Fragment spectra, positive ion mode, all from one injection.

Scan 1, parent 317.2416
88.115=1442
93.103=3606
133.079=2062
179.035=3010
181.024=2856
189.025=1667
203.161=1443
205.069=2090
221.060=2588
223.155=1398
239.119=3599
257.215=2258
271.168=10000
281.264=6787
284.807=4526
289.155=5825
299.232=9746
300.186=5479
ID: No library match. No confident formula. Neutral losses: H2O to 299.232, HCl to 281.264. It comes off at 31.4 min.

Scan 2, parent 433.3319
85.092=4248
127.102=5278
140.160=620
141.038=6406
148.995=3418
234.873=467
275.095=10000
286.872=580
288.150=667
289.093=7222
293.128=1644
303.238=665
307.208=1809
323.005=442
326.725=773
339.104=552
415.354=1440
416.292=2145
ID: The ion is C27H45O4+. This scan alone may not settle the call. Much of the strong signal is not assigned to this ion. It comes off at 15.2 min.

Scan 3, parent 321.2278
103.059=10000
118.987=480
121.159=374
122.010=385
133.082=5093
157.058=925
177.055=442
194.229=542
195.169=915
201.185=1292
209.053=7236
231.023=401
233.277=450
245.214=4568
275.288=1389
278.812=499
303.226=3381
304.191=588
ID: Best ion formula, uncertain: C16H33O6+. This scan alone may not settle the call. Much of the strong signal is not assigned to this ion. It comes off at 5.8 min.

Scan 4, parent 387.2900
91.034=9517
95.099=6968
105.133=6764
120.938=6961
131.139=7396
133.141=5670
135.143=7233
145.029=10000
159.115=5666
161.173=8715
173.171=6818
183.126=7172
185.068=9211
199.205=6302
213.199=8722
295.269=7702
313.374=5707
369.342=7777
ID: Best ion formula, uncertain: C25H39O3+. Much of the strong signal is not assigned to this ion. It comes off at 12.5 min.

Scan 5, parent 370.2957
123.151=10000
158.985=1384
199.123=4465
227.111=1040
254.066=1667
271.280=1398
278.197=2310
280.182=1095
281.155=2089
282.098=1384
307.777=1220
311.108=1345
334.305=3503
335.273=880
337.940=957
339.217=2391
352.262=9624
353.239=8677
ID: Best ion formula, uncertain: C21H40NO4+. Much of the strong signal is not assigned to this ion. It comes off at 4.5 min.

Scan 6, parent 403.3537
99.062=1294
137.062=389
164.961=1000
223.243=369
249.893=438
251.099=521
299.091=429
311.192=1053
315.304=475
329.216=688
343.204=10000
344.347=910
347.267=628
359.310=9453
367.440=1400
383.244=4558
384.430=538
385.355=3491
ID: Best ion formula, uncertain: C22H47N2O4+. This ion alone may not settle the call. Much of the strong signal is not assigned to this ion. It comes off at 10.6 min.

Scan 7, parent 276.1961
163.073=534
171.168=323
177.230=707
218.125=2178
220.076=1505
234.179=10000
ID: The ion is C17H26NO2+. This scan alone may not settle the call. Much of the strong signal is not assigned to this ion. It comes off at 15.0 min.

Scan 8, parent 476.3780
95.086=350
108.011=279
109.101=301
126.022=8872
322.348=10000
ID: Likely N-tetracosanoyl-taurine, CCCCCCCCCCCCCCCCCCCCCCCC(=O)NCCS(=O)(=O)O or a close isomer (C26H53NO4S, [M+H]+). Likely class: Fatty Acyls. It comes off at 12.7 min.
Annotated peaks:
- 322.348 C22H44N+
- 126.022 C2H8NO3S+
Structure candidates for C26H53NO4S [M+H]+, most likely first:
- N-tetracosanoyl-taurine, CCCCCCCCCCCCCCCCCCCCCCCC(=O)NCCS(=O)(=O)O (74%)
- none of these (26%)

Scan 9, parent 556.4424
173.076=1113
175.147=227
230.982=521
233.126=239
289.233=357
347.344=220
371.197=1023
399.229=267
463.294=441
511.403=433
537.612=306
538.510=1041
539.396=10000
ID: The ion is C28H62NO9+. This scan alone may not settle the call. Much of the strong signal is not assigned to this ion. It comes off at 6.2 min.

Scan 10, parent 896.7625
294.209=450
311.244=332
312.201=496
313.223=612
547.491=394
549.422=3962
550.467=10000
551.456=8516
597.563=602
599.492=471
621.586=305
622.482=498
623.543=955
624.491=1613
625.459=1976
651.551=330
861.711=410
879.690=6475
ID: Best ion formula, uncertain: C57H100NO6+. The selected precursor is its M+2 isotope peak. It comes off at 27.2 min.

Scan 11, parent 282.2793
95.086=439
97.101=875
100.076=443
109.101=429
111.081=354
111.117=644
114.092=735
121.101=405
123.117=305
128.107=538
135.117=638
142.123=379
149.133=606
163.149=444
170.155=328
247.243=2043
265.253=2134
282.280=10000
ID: A weak lead: FA 18:1 amide, C18H35NO, [M+H]+. It comes off at 25.1 min.
Annotated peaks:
- 282.280 precursor
- 265.253 C18H33O+ (NH3 lost)
- 247.243 C18H31+ (H2O + NH3 lost)
- 170.155 C10H20NO+
- 149.133 C11H17+
- 142.123 C8H16NO+
- 135.117 C10H15+
- 128.107 C7H14NO+
- 123.117 C9H15+
- 121.101 C9H13+
- 114.092 C6H12NO+
- 111.117 C8H15+
- 111.081 C7H11O+
- 109.101 C8H13+
- 100.076 C5H10NO+
- 97.101 C7H13+
- 95.086 C7H11+

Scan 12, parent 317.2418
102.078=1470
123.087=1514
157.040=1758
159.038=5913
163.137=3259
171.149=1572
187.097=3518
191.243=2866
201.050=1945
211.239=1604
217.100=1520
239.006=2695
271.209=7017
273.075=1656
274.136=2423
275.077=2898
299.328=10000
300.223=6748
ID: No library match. No confident formula. Small ions: 171.149 C9H19N2O+. It comes off at 33.5 min.

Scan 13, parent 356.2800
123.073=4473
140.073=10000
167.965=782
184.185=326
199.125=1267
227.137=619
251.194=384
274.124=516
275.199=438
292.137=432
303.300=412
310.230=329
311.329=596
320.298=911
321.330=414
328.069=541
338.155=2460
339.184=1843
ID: Best ion formula, uncertain: C20H38NO4+. Much of the strong signal is not assigned to this ion. It comes off at 3.7 min.

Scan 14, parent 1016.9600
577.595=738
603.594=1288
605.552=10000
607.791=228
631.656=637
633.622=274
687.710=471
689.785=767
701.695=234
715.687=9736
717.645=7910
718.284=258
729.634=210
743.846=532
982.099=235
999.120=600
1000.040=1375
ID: Best ion formula, uncertain: C65H126NO6+. It comes off at 31.8 min.
Annotated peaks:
- 715.687 C47H89NO3+•
- 605.552 C39H73O4+

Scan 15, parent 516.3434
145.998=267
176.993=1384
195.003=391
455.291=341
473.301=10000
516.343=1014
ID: Likely the lipid LPE O-20:1 (C25H52NO6P, [M+Na]+). It comes off at 12.7 min.
Annotated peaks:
- 516.343 precursor
- 473.301 C23H47NaO6P+ (C2H5N lost)
- 176.993 C3H7NaO5P+

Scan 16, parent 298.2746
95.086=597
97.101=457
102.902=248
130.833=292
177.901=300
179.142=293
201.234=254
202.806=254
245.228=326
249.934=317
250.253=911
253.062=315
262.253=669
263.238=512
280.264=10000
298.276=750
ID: A weak lead: SPB 18:2;O2, C18H35NO2, [M+H]+. It comes off at 7.3 min.
Annotated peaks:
- 298.276 precursor
- 280.264 C18H34NO+ (H2O lost)
- 263.238 C18H31O+ (H2O + NH3 lost)
- 262.253 C18H32N+ (2 H2O lost)
- 250.253 C17H32N+ (CH4O2 lost)
- 97.101 C7H13+
- 95.086 C7H11+

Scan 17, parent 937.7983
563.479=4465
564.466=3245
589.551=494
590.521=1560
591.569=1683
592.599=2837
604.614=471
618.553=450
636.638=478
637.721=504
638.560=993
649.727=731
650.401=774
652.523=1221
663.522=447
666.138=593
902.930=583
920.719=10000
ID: Best ion formula, uncertain: C59H105N2O6+. This ion alone may not settle the call. It comes off at 27.6 min.

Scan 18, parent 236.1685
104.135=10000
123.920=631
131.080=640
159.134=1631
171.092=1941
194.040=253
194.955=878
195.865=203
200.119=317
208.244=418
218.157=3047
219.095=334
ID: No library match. No confident formula. Neutral losses: H2O to 218.157. It comes off at 1.1 min.

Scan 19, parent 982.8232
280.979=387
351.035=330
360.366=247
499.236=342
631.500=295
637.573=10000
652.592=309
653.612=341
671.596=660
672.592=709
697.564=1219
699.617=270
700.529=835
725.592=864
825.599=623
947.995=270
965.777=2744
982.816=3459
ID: Best ion formula, uncertain: C65H108NO5+. It comes off at 28.0 min.
Annotated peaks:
- 982.816 precursor
- 700.529 C46H70NO4+
- 697.564 C44H75NO5+•
- 672.592 C43H78NO4+
- 637.573 C47H73+

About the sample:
Source: Homo sapiens
Acquired on: LTQ Orbitrap Velos
Preparation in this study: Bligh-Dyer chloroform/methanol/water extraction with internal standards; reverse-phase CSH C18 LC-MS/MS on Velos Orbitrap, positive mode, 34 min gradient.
Run details: material: cells; treatment: mock infection; strain: HEK293T-ACE2
Data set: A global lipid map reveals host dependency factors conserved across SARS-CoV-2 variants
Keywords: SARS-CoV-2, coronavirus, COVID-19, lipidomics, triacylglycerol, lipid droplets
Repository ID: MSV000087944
